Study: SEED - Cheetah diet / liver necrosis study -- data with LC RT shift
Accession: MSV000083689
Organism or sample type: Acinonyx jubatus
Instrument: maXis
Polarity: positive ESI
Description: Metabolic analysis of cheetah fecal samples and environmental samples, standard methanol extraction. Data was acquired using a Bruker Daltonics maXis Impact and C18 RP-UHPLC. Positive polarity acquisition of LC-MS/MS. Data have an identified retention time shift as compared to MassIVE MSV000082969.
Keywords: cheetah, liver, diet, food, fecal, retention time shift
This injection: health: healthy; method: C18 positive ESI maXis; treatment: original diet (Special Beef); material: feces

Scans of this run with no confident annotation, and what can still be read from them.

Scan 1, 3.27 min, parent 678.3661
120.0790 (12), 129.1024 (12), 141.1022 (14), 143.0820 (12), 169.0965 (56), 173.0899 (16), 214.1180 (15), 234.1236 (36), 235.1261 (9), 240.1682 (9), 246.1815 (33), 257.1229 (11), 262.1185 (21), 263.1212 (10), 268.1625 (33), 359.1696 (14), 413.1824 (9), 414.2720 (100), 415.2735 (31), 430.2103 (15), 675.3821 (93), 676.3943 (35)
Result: Small ions: 143.0820 C6H11N2O2+, 141.1022 C7H13N2O+, 129.1024 C6H13N2O+. Formula: undetermined. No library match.

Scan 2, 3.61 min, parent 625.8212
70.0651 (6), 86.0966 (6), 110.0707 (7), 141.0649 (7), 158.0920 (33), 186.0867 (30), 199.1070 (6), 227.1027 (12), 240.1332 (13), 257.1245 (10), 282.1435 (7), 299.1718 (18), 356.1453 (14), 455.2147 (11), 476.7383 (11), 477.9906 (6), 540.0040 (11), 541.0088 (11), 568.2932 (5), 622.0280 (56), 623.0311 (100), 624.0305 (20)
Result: Small ions: 158.0920 C6H12N3O2+, 110.0707 C5H8N3+, 86.0966 C5H12N+, 70.0651 C4H8N+. Formula: undetermined. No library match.

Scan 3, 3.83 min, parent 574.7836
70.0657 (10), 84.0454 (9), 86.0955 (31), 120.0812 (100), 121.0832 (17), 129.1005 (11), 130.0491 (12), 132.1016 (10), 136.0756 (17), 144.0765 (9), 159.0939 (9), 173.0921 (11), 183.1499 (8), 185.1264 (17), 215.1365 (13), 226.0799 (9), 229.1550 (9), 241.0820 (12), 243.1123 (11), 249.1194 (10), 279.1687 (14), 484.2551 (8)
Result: Small ions: 173.0921 C7H13N2O3+, 144.0765 C5H10N3O2+, 136.0756 C8H10NO+, 132.1016 C6H14NO2+, 120.0812 C8H10N+, 70.0657 C4H8N+. Possible markers: 136.0756 (tyrosine immonium), 120.0812 (phenylalanine immonium). Formula: undetermined. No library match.

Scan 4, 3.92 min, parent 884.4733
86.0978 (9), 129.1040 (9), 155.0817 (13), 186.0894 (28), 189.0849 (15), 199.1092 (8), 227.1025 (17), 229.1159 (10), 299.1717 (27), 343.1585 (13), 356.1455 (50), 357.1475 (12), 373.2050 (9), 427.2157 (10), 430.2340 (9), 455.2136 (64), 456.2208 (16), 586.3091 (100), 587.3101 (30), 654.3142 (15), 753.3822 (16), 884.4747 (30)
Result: Best ion formula, uncertain: C39H66N9O14+. The call may need more than this one scan.
Peak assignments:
- 155.0817 C7H11N2O2+
- 227.1025 C10H15N2O4+
- 456.2208 C18H30N7O7+
- 654.3142 C32H48NO13+
- 884.4747 C39H66N9O14+ (precursor)
